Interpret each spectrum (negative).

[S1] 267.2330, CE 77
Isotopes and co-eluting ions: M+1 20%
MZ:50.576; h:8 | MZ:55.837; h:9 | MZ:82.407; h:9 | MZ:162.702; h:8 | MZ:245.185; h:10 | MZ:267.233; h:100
Composition C17H31O2-; not identified further. A better scan would help confirm this. Retention 12.1 min.

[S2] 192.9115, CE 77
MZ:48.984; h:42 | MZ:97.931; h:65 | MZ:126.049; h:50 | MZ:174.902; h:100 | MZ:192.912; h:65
Likely inorganic or metal-containing ion. Retention 12.2 min.

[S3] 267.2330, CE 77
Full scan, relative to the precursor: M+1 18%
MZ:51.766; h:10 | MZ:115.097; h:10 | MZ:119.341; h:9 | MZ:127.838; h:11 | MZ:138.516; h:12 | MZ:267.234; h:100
Tentative composition C17H31O2-. A better scan would help confirm this. Retention 12.8 min.

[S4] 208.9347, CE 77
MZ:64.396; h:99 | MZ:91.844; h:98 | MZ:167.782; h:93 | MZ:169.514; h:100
Tentative composition C2H6ClO5S2-. This ion alone may not settle the call. Much of the strong signal is not assigned to this ion. Retention 12.8 min.

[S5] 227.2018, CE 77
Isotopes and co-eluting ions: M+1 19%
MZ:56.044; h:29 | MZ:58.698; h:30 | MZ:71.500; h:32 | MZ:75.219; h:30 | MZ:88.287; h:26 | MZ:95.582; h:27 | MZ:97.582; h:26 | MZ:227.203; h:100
Tentative composition C14H27O2-. Possibly formed in the source. Much of the strong signal is not assigned to this ion. Retention 13.0 min.

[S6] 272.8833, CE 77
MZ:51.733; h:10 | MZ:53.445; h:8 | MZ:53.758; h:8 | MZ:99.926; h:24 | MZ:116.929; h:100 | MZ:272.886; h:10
Likely inorganic or metal-containing ion. A better scan would help confirm this. Retention 13.3 min.

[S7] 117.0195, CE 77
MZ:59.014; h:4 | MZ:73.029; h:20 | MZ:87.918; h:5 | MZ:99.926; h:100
Composition C4H5O4-; not identified further. The spectrum may be mixed. Retention 13.5 min.

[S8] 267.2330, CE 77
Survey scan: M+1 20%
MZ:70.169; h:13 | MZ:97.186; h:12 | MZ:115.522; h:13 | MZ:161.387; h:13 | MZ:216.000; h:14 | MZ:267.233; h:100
Tentative composition C17H31O2-. A better scan would help confirm this. Retention 13.5 min.

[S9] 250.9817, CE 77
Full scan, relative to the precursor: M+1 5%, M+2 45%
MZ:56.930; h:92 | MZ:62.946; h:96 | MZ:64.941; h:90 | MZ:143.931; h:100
Likely inorganic or metal-containing ion. Retention 13.7 min.

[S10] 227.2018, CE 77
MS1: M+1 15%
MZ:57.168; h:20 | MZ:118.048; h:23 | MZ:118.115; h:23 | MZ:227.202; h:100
Tentative composition C14H27O2-. A better scan would help confirm this. Retention 13.7 min.

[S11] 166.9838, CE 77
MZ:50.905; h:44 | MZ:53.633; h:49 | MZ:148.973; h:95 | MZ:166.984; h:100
Precursor loses H2O to 148.973. Tentative composition C4H7O3S2-. A better scan would help confirm this. Retention 13.8 min.

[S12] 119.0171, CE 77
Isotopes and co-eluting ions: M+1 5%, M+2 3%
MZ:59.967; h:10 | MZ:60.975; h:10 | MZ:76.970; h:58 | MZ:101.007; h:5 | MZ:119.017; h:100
Precursor loses C3H6 to 76.970. Fragments: 101.007 C4H5OS-, 76.970 CHO2S-, 60.975 CHOS-. Tentative composition C4H7O2S-. Retention 13.9 min.

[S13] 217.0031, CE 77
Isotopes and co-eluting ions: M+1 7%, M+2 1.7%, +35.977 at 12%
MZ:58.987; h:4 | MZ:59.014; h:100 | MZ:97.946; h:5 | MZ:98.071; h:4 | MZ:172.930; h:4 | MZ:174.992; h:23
Precursor loses C2H2O to 174.992. Tentative formulas, best first: C4H11O6P2- (64% of fragment height). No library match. Retention 13.9 min.

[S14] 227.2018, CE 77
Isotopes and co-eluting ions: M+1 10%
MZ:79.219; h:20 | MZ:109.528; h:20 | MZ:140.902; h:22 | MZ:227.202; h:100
Tentative composition C14H27O2-. A better scan would help confirm this. Retention 14.3 min.

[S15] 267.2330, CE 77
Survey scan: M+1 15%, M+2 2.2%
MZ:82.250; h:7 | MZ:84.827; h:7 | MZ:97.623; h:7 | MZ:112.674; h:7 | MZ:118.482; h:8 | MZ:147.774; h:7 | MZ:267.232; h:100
Tentative composition C17H31O2-. A better scan would help confirm this. Retention 14.4 min.

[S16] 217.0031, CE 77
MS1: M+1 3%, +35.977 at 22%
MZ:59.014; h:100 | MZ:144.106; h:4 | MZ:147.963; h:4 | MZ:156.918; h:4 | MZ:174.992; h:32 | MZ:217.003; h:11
Precursor loses C2H2O to 174.992. Formula: undetermined. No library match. Retention 14.5 min.

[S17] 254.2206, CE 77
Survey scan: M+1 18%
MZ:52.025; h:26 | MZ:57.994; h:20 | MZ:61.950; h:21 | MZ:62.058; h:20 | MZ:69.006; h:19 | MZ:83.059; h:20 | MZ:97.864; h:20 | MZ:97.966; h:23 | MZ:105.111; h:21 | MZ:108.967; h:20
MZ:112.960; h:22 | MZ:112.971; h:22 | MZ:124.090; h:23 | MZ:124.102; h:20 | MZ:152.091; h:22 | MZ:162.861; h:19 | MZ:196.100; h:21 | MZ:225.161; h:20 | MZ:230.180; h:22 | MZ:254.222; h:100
Tentative composition C16H29O2-. What was isolated is the M+1 isotope of that ion. Retention 14.6 min.

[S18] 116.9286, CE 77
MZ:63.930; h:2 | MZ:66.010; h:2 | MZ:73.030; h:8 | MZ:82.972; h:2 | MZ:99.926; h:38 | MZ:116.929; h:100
Likely inorganic or metal-containing ion. Retention 14.7 min.

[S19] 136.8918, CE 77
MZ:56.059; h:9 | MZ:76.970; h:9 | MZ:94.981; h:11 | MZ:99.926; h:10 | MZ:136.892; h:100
Likely inorganic or metal-containing ion. The spectrum may be mixed. Retention 14.7 min.

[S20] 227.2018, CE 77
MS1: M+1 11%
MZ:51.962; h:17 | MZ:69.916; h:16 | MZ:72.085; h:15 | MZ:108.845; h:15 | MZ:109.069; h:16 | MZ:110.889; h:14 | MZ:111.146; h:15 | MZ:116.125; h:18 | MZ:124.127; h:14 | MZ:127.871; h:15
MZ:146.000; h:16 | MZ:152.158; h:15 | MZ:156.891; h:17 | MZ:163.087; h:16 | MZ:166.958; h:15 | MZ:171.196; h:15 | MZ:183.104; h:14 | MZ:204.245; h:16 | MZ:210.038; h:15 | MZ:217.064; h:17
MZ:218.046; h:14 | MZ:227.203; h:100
Tentative composition C14H27O2-. Much of the strong signal is not assigned to this ion. Retention 15.0 min.

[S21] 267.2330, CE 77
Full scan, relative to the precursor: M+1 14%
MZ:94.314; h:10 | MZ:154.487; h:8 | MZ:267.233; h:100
Tentative composition C17H31O2-. A better scan would help confirm this. Retention 15.1 min.

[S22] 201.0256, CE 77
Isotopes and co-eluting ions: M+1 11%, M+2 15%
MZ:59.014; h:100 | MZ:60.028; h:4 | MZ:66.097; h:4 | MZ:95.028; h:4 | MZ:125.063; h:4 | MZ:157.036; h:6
Tentative formulas, best first: C5H5N4O5- (61% of fragment height). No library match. Retention 15.1 min.

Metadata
Species: Escherichia coli
MS platform: Thermo Orbitrap Exploris 240
Sample: time: 2 h; material: bacterial cell pellet; strain: clinical isolate; dose: 4x MIC
Study: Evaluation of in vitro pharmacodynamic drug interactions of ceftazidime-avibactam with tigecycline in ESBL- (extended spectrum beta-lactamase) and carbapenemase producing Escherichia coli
